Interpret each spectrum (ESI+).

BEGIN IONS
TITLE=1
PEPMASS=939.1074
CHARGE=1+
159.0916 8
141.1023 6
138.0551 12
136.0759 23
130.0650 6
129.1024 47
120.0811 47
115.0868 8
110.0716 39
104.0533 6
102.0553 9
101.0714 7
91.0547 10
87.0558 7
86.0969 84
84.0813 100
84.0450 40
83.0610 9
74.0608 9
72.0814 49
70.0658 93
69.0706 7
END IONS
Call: Fragments with one fitting formula: 120.0811 C8H10N+, 86.0969 C5H12N+, 84.0813 C5H10N+, 72.0814 C4H10N+, 70.0658 C4H8N+. RT = 6.0 min

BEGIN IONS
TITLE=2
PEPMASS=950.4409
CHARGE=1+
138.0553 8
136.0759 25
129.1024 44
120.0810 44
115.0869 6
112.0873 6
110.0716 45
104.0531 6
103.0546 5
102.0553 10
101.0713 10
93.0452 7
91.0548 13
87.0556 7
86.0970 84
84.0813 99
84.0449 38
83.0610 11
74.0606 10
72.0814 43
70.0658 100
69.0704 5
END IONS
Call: Fragments with one fitting formula: 120.0810 C8H10N+, 110.0716 C5H8N3+, 86.0970 C5H12N+, 84.0813 C5H10N+, 70.0658 C4H8N+. RT = 6.0 min

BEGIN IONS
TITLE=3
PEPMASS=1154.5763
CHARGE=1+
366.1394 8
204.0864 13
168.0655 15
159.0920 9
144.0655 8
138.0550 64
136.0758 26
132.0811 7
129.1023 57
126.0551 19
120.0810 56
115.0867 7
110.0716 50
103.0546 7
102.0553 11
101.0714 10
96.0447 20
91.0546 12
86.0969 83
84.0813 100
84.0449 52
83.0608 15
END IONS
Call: Fragments with one fitting formula: 120.0810 C8H10N+, 110.0716 C5H8N3+, 86.0969 C5H12N+, 84.0813 C5H10N+, 84.0449 C4H6NO+. RT = 5.9 min

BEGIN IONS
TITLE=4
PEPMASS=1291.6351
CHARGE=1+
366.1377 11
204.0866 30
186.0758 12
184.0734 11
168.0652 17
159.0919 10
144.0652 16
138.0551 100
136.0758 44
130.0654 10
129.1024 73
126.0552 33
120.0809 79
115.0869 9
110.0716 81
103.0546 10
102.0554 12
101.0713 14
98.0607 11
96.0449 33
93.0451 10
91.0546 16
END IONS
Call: Fragments with one fitting formula: 144.0652 C6H10NO3+, 120.0809 C8H10N+, 110.0716 C5H8N3+, 96.0449 C5H6NO+, 91.0546 C7H7+. RT = 5.9 min

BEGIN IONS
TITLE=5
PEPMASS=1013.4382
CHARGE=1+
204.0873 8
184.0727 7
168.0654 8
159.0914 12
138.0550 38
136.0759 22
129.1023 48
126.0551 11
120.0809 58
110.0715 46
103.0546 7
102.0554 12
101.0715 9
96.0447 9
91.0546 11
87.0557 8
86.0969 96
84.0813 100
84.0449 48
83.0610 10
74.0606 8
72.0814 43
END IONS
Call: Fragments with one fitting formula: 120.0809 C8H10N+, 110.0715 C5H8N3+, 86.0969 C5H12N+, 84.0813 C5H10N+, 84.0449 C4H6NO+. RT = 5.9 min

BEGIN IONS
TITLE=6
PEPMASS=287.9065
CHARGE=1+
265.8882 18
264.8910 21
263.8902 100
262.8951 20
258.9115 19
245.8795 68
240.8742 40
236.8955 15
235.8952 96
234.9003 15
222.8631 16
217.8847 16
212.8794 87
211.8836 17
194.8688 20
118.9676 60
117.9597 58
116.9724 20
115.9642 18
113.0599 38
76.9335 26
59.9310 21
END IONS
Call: Reads as inorganic or metal-containing ion. RT = 5.8 min

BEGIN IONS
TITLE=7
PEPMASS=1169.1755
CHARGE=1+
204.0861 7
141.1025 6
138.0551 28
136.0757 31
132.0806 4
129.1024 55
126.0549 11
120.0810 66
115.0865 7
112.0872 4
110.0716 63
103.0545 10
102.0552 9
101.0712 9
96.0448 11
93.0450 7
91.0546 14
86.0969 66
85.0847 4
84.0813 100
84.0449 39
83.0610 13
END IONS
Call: Fragments with one fitting formula: 120.0810 C8H10N+, 110.0716 C5H8N3+, 86.0969 C5H12N+, 84.0813 C5H10N+, 84.0449 C4H6NO+. RT = 6.1 min

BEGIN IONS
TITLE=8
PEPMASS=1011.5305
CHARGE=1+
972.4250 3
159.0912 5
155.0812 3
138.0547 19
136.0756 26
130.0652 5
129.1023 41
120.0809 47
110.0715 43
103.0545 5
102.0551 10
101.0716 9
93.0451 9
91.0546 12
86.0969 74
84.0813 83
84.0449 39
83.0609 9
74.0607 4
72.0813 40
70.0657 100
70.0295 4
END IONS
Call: Fragments with one fitting formula: 120.0809 C8H10N+, 110.0715 C5H8N3+, 86.0969 C5H12N+, 84.0813 C5H10N+, 70.0657 C4H8N+. RT = 6.2 min

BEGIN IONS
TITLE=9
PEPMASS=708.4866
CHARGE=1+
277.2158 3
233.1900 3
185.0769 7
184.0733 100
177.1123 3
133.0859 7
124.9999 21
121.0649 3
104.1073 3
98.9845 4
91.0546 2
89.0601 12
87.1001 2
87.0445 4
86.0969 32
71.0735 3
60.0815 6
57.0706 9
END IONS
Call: Fragments with one fitting formula: 89.0601 C4H9O2+, 86.0969 C5H12N+, 60.0815 C3H10N+, 57.0706 C4H9+. RT = 3.2 min

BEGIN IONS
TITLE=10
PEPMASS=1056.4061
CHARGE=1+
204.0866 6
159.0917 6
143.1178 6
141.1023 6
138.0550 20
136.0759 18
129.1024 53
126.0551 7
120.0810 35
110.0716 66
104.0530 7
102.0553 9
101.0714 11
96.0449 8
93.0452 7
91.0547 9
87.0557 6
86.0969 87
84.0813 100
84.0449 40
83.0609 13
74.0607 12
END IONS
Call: Fragments with one fitting formula: 120.0810 C8H10N+, 110.0716 C5H8N3+, 86.0969 C5H12N+, 84.0813 C5H10N+, 84.0449 C4H6NO+. RT = 6.0 min

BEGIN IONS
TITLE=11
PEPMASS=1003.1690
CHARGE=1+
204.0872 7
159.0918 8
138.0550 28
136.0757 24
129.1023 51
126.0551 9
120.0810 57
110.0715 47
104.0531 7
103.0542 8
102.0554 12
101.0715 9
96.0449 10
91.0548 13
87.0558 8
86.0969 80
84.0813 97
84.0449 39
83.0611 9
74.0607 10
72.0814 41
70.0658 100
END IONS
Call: Fragments with one fitting formula: 120.0810 C8H10N+, 110.0715 C5H8N3+, 86.0969 C5H12N+, 84.0813 C5H10N+, 70.0658 C4H8N+. RT = 5.9 min

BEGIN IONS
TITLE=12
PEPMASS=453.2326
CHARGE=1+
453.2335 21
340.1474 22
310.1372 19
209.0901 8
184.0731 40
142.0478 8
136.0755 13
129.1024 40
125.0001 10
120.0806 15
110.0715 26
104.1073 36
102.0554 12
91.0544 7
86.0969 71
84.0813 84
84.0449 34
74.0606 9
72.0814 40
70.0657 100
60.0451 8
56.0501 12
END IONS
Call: Fragments with one fitting formula: 104.1073 C5H14NO+, 86.0969 C5H12N+, 84.0813 C5H10N+, 72.0814 C4H10N+, 70.0657 C4H8N+. RT = 2.1 min

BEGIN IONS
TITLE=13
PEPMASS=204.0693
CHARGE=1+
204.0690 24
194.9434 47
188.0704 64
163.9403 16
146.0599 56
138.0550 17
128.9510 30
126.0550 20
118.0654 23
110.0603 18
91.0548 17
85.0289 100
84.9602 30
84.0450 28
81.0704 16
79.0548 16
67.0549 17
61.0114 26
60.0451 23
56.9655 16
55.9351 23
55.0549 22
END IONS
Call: Fragments with one fitting formula: 110.0603 C6H8NO+, 85.0289 C4H5O2+, 84.0450 C4H6NO+, 60.0451 C2H6NO+, 55.0549 C4H7+. RT = 1.5 min

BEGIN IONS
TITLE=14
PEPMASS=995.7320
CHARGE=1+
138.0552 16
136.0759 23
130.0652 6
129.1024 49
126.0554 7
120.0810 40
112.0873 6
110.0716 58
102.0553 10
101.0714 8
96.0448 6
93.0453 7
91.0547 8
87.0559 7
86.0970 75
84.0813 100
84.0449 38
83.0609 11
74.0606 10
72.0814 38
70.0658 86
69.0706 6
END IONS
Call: Fragments with one fitting formula: 120.0810 C8H10N+, 110.0716 C5H8N3+, 86.0970 C5H12N+, 84.0813 C5H10N+, 70.0658 C4H8N+. RT = 6.0 min

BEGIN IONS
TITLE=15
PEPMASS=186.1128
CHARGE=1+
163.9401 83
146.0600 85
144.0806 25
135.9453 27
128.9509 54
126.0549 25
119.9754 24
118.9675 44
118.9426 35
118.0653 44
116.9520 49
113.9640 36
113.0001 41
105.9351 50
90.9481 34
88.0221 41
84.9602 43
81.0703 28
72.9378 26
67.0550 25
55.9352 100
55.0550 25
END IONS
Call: Composition C9H16NO3+; not identified further. This ion alone may not settle the call. Much of the strong signal is not assigned to this ion. RT = 1.3 min

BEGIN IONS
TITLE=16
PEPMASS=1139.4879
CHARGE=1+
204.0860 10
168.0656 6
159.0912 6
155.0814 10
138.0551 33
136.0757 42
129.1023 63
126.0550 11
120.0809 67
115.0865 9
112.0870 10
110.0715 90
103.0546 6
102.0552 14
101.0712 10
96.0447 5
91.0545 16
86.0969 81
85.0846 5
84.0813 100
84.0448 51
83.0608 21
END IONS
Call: Fragments with one fitting formula: 120.0809 C8H10N+, 110.0715 C5H8N3+, 86.0969 C5H12N+, 84.0813 C5H10N+, 84.0448 C4H6NO+. RT = 6.2 min

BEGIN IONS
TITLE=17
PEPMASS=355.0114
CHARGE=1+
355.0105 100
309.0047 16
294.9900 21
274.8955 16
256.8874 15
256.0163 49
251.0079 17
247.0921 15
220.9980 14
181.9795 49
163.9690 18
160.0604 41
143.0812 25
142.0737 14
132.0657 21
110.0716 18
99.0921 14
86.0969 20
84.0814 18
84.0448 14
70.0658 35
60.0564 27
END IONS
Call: Fragments with one fitting formula: 143.0812 C6H11N2O2+, 132.0657 C5H10NO3+, 110.0716 C5H8N3+, 86.0969 C5H12N+, 70.0658 C4H8N+. RT = 0.4 min

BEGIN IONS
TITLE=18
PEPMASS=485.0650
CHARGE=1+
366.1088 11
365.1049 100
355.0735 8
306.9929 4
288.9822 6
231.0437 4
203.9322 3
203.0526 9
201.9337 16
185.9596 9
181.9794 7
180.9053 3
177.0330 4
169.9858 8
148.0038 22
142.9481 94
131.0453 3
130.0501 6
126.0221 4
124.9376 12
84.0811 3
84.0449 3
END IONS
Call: Tentative formulas, best first: C17H22N2NaO9S2+ (score 0.19, explains 89%). Fragments with one fitting formula: 130.0501 C5H8NO3+. RT = 0.3 min

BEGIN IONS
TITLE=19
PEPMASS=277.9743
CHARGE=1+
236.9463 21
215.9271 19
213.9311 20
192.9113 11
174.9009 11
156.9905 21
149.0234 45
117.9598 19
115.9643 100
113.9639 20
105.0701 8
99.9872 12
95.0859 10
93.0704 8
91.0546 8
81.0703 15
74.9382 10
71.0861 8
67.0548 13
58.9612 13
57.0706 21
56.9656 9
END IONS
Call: Fragments with one fitting formula: 71.0861 C5H11+, 67.0548 C5H7+, 57.0706 C4H9+. RT = 5.8 min

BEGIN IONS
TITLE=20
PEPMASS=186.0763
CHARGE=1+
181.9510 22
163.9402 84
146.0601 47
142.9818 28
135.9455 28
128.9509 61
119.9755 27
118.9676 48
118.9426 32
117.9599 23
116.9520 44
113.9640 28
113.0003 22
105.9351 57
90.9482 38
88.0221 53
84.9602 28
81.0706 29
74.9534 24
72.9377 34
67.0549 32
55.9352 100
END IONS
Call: Tentative composition C8H12NO4+. The call may need more than this one scan. Much of the strong signal is not assigned to this ion. RT = 1.4 min

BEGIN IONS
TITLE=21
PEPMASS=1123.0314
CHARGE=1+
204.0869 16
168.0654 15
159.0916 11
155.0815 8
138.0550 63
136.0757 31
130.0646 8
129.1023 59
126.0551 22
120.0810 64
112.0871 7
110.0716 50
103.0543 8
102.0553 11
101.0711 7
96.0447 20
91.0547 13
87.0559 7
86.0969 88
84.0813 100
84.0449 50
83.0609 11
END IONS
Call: Fragments with one fitting formula: 120.0810 C8H10N+, 110.0716 C5H8N3+, 86.0969 C5H12N+, 84.0813 C5H10N+, 84.0449 C4H6NO+. RT = 5.9 min

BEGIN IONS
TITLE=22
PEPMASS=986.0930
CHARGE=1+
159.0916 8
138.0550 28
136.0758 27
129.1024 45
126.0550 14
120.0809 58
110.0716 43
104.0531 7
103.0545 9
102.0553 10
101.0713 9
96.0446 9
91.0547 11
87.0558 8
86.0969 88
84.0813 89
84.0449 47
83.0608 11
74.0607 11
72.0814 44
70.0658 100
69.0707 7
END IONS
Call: Fragments with one fitting formula: 120.0809 C8H10N+, 86.0969 C5H12N+, 84.0813 C5H10N+, 84.0449 C4H6NO+, 70.0658 C4H8N+. RT = 5.9 min

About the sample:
Species: Mus musculus
Acquired on: Q Exactive
Study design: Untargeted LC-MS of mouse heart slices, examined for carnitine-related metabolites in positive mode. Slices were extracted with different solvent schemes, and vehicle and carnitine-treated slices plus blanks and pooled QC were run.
Sample: material: heart slices; latitude and longitude as deposited: 35.19 N, 97.44 W; extract: methanol-water (1:1); method: C8 column, positive mode, Q Exactive
Project: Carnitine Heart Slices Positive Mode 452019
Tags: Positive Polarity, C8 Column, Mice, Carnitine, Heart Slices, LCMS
